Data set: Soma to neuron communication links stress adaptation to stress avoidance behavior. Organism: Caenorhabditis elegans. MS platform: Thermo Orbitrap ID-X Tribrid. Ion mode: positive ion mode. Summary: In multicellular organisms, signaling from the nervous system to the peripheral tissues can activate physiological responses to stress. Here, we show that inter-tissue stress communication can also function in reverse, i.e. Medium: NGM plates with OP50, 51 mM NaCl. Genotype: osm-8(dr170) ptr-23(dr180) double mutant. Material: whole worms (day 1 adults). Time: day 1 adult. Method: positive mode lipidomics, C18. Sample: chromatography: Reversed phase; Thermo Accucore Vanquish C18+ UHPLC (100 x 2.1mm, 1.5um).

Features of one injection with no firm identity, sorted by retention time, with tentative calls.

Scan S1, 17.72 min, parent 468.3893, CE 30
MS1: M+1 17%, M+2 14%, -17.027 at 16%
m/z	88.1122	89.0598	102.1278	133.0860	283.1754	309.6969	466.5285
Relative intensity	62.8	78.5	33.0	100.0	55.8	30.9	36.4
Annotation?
Ion formula probably C24H54NO7+.
Peaks:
283.1754 C12H27O7+

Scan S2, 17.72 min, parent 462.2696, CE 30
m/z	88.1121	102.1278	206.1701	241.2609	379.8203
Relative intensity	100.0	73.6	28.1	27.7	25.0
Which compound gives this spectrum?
Low-mass fragments fit 102.1278 C6H16N+, 88.1121 C5H14N+. Candidate ion formulas, none certain: C22H40NO9+, score 0.45. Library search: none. The spectrum may be mixed.

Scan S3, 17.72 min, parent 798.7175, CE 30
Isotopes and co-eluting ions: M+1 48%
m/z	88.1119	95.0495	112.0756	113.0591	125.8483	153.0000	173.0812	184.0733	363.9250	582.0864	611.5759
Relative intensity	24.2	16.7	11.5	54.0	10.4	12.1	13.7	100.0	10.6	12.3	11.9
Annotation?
Low-mass fragments fit 113.0591 C6H9O2+, 112.0756 C6H10NO+, 88.1119 C5H14N+. No confident formula. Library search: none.

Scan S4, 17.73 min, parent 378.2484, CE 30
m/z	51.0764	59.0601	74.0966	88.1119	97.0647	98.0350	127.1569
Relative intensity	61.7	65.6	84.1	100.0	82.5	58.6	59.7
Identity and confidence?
Ion formula probably C18H36NO7+. This scan alone may not settle the call. The spectrum may be mixed.
Peaks:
97.0647 C6H9O+
88.1119 C5H14N+
74.0966 C4H12N+

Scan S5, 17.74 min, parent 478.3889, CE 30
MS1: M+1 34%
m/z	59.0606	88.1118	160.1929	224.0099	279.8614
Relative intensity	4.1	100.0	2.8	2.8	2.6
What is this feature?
Ion formula probably C29H52NO4+. Likely class: Steroids and steroid derivatives.
Peaks:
88.1118 C5H14N+

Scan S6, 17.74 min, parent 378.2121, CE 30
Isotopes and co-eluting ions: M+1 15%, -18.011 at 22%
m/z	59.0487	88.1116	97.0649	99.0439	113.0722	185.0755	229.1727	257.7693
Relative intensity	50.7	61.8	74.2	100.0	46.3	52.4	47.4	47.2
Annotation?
Ion formula C17H32NO8+; adduct and structure open. This scan alone may not settle the call.
Peaks:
99.0439 C5H7O2+
97.0649 C6H9O+
59.0487 C3H7O+

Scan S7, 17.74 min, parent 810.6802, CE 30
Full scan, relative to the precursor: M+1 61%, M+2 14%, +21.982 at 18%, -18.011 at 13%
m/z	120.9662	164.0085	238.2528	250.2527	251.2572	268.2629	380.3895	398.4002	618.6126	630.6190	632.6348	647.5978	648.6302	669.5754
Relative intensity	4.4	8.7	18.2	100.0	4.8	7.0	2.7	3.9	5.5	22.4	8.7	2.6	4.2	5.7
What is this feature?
Tentatively the lipid HexCer 42:2;O2 (C48H91NO8, [M+H]+).
Peaks:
630.6190 C42H80NO2+
268.2629 C17H34NO+
250.2527 C17H32N+
238.2528 C16H32N+

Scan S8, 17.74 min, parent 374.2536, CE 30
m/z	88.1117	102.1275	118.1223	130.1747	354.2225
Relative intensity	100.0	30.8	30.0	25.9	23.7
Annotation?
Ion formula probably C19H36NO6+. This scan alone may not settle the call. The spectrum may be mixed.
Peaks:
118.1223 C6H16NO+
102.1275 C6H16N+
88.1117 C5H14N+
